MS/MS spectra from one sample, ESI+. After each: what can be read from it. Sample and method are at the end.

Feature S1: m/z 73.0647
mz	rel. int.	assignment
53.0025	4.6
53.7182	2.5
55.0545	100.0	C4H7+ loss of H2O
59.6813	2.5
65.4733	3.2
66.4807	3.0
68.0060	3.1
73.0648	19.5	C4H9O+ (precursor)
Best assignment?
Ion C4H9O+, likely [M+H]+ of C4H8O; structure open. Class: Organooxygen compounds. Confidence 0.77. Retention 14.1 min.
Possible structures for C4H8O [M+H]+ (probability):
  2-methylpropanal, CC(C)C=O (35%)
  Butanone, CCC(C)=O (15%)
  Butanal, CCCC=O (11%)
  not listed (39%)

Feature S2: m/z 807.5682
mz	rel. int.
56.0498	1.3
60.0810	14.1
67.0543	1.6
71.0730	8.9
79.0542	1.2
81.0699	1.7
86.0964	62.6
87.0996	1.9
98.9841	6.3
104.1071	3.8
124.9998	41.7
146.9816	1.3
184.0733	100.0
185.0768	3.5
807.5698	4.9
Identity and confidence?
Probably PC 38:6, C46H80NO8P, as [M+H]+. The selected precursor is its M+1 isotope peak. Confidence 0.73. Retention 14.1 min.

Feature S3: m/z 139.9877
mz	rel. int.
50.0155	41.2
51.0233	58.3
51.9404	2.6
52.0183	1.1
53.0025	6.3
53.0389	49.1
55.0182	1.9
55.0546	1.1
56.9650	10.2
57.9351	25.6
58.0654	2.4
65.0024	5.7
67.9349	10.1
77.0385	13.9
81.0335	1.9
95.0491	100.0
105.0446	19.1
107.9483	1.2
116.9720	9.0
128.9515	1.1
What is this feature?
No confident match or formula. Retention 14.2 min.

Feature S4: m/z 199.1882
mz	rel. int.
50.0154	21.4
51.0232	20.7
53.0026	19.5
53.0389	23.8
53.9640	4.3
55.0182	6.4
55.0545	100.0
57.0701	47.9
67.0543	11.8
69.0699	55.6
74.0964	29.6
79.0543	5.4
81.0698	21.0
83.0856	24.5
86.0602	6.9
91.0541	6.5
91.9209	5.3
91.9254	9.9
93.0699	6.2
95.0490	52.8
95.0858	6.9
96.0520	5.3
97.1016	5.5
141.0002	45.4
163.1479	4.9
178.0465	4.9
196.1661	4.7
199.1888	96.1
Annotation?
Ion C12H24NO+, likely [M+H]+ of C12H23NO; structure open. The selected precursor is its M+1 isotope peak. Confidence 0.92. Retention 14.2 min.

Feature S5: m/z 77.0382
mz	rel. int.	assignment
50.0155	41.8	C4H2+•
51.0233	100.0	C4H3+ loss of C2H2
53.0026	5.2
53.0389	12.3
53.9670	2.7
55.9349	2.5
72.6037	2.5
77.0385	11.9	C6H5+ (precursor)
What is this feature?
Best ion formula, uncertain: C6H5+. May be an in-source fragment. Confidence 0.67. Retention 14.2 min.

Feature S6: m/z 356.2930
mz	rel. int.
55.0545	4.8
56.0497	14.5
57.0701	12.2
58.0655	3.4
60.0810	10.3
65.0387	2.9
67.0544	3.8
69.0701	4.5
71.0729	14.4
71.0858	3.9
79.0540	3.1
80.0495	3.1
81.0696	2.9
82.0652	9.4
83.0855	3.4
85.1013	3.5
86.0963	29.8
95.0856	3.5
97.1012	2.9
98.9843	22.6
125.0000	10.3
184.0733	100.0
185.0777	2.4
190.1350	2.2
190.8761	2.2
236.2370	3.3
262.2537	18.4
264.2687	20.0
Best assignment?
Fragments with one fitting formula: 86.0963 C5H12N+, 82.0652 C5H8N+, 60.0810 C3H10N+, 57.0701 C4H9+, 56.0497 C3H6N+. Retention 14.2 min.

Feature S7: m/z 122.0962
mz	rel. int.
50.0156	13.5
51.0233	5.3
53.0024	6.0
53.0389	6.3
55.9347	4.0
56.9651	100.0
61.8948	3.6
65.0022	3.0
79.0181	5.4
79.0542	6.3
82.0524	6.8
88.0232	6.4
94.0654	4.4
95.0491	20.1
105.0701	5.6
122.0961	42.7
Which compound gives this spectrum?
Ion formula C8H12N+; adduct and structure open. This scan alone may not settle the call. Much of the strong signal is not assigned to this ion. Retention 14.2 min.

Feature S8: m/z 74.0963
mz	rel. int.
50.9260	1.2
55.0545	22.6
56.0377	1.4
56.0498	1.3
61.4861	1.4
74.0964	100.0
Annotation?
Ion formula C4H12N+; adduct and structure open. This scan alone may not settle the call. Retention 14.2 min.

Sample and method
Organism or sample type: Homo sapiens
MS platform: Q Exactive
Material: plasma
Clinical group: first episode psychosis
Data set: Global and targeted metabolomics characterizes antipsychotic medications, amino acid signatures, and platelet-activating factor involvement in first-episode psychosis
